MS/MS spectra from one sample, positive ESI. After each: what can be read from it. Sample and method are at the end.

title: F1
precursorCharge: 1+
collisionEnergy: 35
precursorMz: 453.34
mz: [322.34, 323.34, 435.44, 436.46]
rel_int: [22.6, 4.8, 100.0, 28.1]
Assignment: Ion formula probably C24H45N4O4+. The call may need more than this one scan. Observed at 23.4 min.

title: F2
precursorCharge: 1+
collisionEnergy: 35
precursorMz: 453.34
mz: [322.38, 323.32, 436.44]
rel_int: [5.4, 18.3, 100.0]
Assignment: Ion formula probably C24H45N4O4+. The call may need more than this one scan. Observed at 23.3 min.

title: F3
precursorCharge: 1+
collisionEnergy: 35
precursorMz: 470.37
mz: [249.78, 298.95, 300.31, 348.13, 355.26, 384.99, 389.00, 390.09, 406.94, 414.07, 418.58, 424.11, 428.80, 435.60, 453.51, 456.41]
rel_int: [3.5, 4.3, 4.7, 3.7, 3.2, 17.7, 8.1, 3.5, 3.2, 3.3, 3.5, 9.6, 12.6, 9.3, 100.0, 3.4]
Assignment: Ion formula probably C24H48N5O4+. The call may need more than this one scan. Observed at 23.3 min.

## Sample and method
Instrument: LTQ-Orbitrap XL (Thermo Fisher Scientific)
Sample: blank or medium control
Study: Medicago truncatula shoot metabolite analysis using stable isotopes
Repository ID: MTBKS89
